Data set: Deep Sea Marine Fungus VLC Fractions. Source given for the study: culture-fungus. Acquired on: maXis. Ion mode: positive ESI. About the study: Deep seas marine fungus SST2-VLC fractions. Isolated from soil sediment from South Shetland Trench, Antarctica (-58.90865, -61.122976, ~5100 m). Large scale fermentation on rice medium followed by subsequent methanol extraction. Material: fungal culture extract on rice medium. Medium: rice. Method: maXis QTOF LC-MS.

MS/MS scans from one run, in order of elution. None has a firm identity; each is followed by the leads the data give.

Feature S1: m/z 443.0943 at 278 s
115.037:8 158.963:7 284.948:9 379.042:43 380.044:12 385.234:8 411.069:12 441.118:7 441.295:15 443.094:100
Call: Tentative composition C20H20NaO10+. This scan alone may not settle the call.

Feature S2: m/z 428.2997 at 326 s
95.085:9[C7H11+] 97.102:8 104.070:100[C4H10NO2+] 158.964:57 261.221:20[C18H29O+] 289.215:13 307.225:11[C19H31O3+] 392.278:11[C23H38NO4+ (loss of 2 H2O)] 410.289:59[C23H40NO5+ (loss of H2O)] 428.300:56[precursor]
Call: Tentative composition C23H42NO6+.

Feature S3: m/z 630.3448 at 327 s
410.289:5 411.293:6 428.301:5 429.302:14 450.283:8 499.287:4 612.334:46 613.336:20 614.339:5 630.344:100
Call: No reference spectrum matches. No formula scored well. Precursor loses H2O to 612.334, C6H12O6 to 450.283.

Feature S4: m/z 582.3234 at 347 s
110.096:1[C7H12N+] 380.279:1[C22H38NO4+] 381.282:3 402.260:5[C22H37NNaO4+] 403.251:2 564.313:23[C28H47NNaO9+ (loss of H2O)] 565.315:6 566.318:1 580.344:3 582.323:100[precursor]
Call: Ion C28H49NNaO10+, likely [M+Na]+ of C28H49NO10; structure open. This ion alone may not settle the call.

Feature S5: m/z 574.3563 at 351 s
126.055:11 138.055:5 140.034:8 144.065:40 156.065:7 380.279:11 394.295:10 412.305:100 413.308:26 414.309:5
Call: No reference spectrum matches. No formula scored well. Precursor loses C6H10O5 to 412.305. Low-mass fragments fit 156.065 C7H10NO3+, 144.065 C6H10NO3+, 140.034 C6H6NO3+, 138.055 C7H8NO2+, 126.055 C6H8NO2+.

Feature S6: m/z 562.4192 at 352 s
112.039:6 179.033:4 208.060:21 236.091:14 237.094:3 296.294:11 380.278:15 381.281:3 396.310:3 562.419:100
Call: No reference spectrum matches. No formula scored well. Low-mass fragments fit 112.039 C5H6NO2+.

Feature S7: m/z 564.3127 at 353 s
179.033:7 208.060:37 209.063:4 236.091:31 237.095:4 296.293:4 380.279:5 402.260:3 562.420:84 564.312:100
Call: Tentative composition C28H47NNaO9+. This ion alone may not settle the call.

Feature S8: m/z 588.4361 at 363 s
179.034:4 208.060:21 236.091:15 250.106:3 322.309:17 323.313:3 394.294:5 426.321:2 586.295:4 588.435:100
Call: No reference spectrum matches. No formula scored well.

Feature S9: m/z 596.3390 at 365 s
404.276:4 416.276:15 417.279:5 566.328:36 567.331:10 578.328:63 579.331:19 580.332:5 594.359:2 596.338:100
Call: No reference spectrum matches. No formula scored well. Precursor loses H2O to 578.328, CH2O to 566.328, C6H12O6 to 416.276.

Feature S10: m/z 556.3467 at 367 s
126.054:18[C6H8NO2+] 128.070:26[C6H10NO2+] 138.055:7[C7H8NO2+] 140.070:8[C7H10NO2+] 154.049:7[C7H8NO3+] 154.086:3 376.284:5[C23H38NO3+] 394.294:100[C23H40NO4+] 395.297:26 396.306:5
Call: Tentative composition C29H50NO9+.

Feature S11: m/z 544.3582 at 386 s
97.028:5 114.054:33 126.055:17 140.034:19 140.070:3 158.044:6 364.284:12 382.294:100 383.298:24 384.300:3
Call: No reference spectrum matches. Ranked ion formulas (unconfirmed): C27H50N3O8+, score 0.08. Low-mass fragments fit 158.044 C6H8NO4+, 140.034 C6H6NO3+, 126.055 C6H8NO2+, 114.054 C5H8NO2+.

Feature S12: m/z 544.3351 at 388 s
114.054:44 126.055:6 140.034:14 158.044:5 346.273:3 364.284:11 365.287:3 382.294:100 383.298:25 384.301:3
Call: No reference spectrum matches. No formula scored well. Low-mass fragments fit 140.034 C6H6NO3+, 126.055 C6H8NO2+, 114.054 C5H8NO2+.

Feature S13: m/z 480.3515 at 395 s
97.101:14[C7H13+] 145.049:7[C6H9O4+] 163.060:7[C6H11O5+] 233.226:8[C17H29+] 251.236:40[C17H31O+] 269.247:100[C17H33O2+] 270.249:17 301.273:49[C18H37O3+] 302.276:11 478.318:16
Call: Ion C24H50NO8+, likely [M+NH4]+ of C24H46O8; structure open.

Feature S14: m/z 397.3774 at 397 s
114.091:8[C6H12NO+] 128.070:12[C6H10NO2+] 140.070:5[C7H10NO2+] 296.294:24[C19H38NO+] 297.297:5 310.310:71[C20H40NO+ (loss of C4H9NO)] 311.313:15 378.298:7 379.304:4 397.377:100[precursor]
Call: [M+H]+ of C24H48N2O2; a weak lead is N-(2-morpholin-4-ylethyl)octadecanamide, CCCCCCCCCCCCCCCCCC(=O)NCCN1CCOCC1 or something close to it.
Candidates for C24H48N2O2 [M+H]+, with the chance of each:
N-(2-morpholin-4-ylethyl)octadecanamide, CCCCCCCCCCCCCCCCCC(=O)NCCN1CCOCC1 (0.31)
none of these (0.69)

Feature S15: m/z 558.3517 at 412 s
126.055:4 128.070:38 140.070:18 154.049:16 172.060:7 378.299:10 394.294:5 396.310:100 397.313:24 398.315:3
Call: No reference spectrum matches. Ranked ion formulas (unconfirmed): C31H48N3O6+, score 0.35. Low-mass fragments fit 172.060 C7H10NO4+, 154.049 C7H8NO3+, 140.070 C7H10NO2+, 128.070 C6H10NO2+.

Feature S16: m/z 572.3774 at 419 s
97.028:4 114.054:26[C5H8NO2+] 126.054:14[C6H8NO2+] 140.034:13[C6H6NO3+] 158.044:4[C6H8NO4+] 392.315:11[C24H42NO3+] 393.318:3 410.325:100[C24H44NO4+] 411.329:24 412.332:4
Call: Ion C30H54NO9+, likely [M+H]+ of C30H53NO9; structure open.

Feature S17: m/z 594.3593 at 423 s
301.140:1[C16H22NaO4+] 317.114:13 317.209:1[C20H29O3+] 318.118:2 319.112:1 432.308:3[C24H43NNaO4+] 433.309:1 576.346:1 594.359:100[precursor]
Call: Ion C30H53NNaO9+, likely [M+Na]+ of C30H53NO9; structure open. This ion alone may not settle the call.

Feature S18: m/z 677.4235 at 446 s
95.085:42[C7H11+] 149.059:52[C9H9O2+] 191.070:40[C11H11O3+] 299.112:79[C14H19O7+] 317.122:76[C14H21O8+] 343.299:47[C24H39O+] 423.200:42[C22H31O8+] 641.403:40[C38H57O8+ (loss of 2 H2O)] 659.414:78[C38H59O9+ (loss of H2O)] 677.424:100[precursor]
Call: [M+H]+ of C38H60O10; a weak lead is CCC(C)C(O)C(C)C=C(C)C=CCC(C)C(O)C(C)C=C(C)C=CC(O)C(C)(C)c1cc(O)c(C2OC(CO)CC(O)C2O)c(=O)o1 or something close to it.

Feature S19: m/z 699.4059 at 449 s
120.987:5 127.036:6[C4H8NaO3+] 143.032:3[C4H8NaO4+] 158.965:3 184.888:3 248.065:3 338.097:48[C14H19NaO8+•] 339.102:11 340.105:3 699.405:100
Call: Ion C38H60NaO10+, likely [M+Na]+ of C38H60O10; structure open. Likely class: Prenol lipids.

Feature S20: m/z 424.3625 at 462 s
120.987:22 128.071:20 133.085:97 158.963:17 177.112:30 239.149:37[C10H23O6+] 257.247:18 324.325:22[C21H42NO+] 407.336:100[C22H47O6+ (loss of NH3)] 408.337:22
Call: Tentative composition C22H50NO6+.

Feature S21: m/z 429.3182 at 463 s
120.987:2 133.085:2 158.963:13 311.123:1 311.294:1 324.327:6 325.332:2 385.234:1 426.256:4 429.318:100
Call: Tentative composition C22H46NaO6+. This ion alone may not settle the call.

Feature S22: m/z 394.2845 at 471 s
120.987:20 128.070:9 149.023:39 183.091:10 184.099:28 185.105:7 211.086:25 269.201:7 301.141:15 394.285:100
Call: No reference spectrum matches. No formula scored well. Low-mass fragments fit 128.070 C6H10NO2+.

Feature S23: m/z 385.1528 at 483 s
114.054:7 120.987:4 184.889:2 273.028:100[C12H11NaO4P+] 274.031:14 364.285:3 385.153:13[precursor]
Call: Likely 2-Ethylhexyl diphenyl phosphate, CCCCC(CC)COP(=O)(Oc1ccccc1)Oc1ccccc1 (C20H27O4P, [M+Na]+). This scan alone may not settle the call.
Candidates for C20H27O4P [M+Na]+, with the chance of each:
2-Ethylhexyl diphenyl phosphate, CCCCC(CC)COP(=O)(Oc1ccccc1)Oc1ccccc1 (0.80)
none of these (0.20)

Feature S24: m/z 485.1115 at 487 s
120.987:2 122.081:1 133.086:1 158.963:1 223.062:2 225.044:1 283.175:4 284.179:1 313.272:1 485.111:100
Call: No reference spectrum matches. No formula scored well. Low-mass fragments fit 122.081 C4H12NO3+.

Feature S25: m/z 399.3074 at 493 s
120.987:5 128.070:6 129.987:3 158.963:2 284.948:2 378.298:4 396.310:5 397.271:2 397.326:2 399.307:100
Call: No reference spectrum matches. No formula scored well. Low-mass fragments fit 128.070 C6H10NO2+.

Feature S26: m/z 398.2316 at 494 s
120.986:3 121.028:5[C7H5O2+] 128.070:14[C6H10NO2+] 140.069:6 149.023:49[C8H5O3+] 240.102:10[C15H14NO2+] 266.081:9 378.298:4 396.309:7 398.232:100[precursor]
Call: Likely Diethylamino hydroxybenzoyl hexyl benzoate, CCCCCCOC(=O)c1ccccc1C(=O)c1ccc(N(CC)CC)cc1O or a close isomer (C24H31NO4, [M+H]+).
Candidates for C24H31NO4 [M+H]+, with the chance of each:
Diethylamino hydroxybenzoyl hexyl benzoate, CCCCCCOC(=O)c1ccccc1C(=O)c1ccc(N(CC)CC)cc1O (0.31)
none of these (0.69)

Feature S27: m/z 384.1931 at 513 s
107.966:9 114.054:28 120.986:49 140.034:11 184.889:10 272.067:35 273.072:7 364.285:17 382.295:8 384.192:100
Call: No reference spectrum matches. No formula scored well. Low-mass fragments fit 140.034 C6H6NO3+, 114.054 C5H8NO2+.

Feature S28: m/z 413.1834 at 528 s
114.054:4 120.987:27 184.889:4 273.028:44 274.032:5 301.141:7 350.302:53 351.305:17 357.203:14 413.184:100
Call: Tentative composition C22H31NaO4P+. This scan alone may not settle the call.

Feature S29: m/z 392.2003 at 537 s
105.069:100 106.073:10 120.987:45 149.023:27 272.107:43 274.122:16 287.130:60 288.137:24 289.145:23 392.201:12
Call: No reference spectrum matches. Ranked ion formulas (unconfirmed): C18H35NO4PS+, score 0.29. Low-mass fragments fit 105.069 C8H9+.

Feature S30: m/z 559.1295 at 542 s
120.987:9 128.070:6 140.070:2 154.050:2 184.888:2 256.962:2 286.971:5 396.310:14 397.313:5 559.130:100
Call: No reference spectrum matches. No formula scored well. Low-mass fragments fit 140.070 C7H10NO2+, 128.070 C6H10NO2+.

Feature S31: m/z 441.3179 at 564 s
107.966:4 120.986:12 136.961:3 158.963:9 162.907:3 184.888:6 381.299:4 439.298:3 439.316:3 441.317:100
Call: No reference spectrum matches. No formula scored well.

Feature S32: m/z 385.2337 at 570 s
120.987:24 171.004:4 273.109:45[C14H18NaO4+] 274.112:5 301.140:9[C16H22NaO4+ (loss of C6H12)] 323.292:5 338.340:5 383.275:5 383.311:5 385.234:100[precursor]
Call: Tentative composition C22H34NaO4+.
Candidates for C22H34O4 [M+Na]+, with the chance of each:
Hexyl octyl phthalate, CCCCCCCCOC(=O)c1ccccc1C(=O)OCCCCCC (0.29)
2-O-(2-ethylhexyl) 1-O-hexyl benzene-1,2-dicarboxylate, CCCCCCOC(=O)c1ccccc1C(=O)OCC(CC)CCCC (0.04)
none of these (0.67)

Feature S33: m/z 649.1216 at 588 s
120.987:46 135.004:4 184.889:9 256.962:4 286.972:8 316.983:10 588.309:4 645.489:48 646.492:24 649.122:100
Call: Reads as inorganic or metal-containing ion.

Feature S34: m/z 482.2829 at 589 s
103.054:7[C8H7+] 105.069:100[C8H9+] 106.073:9 284.143:11[C21H18N+] 362.189:22[C27H24N+] 363.193:5 377.213:7 378.220:21[C28H28N+] 379.223:6 482.283:56[precursor]
Call: [M+H]+ of C36H35N; a weak lead is N,4-bis(1-phenylethyl)-N-[4-(1-phenylethyl)phenyl]aniline, CC(c1ccccc1)c1ccc(N(c2ccc(C(C)c3ccccc3)cc2)C(C)c2ccccc2)cc1 or something close to it.
Candidates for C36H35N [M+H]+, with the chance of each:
N,4-bis(1-phenylethyl)-N-[4-(1-phenylethyl)phenyl]aniline, CC(c1ccccc1)c1ccc(N(c2ccc(C(C)c3ccccc3)cc2)C(C)c2ccccc2)cc1 (0.34)
none of these (0.66)
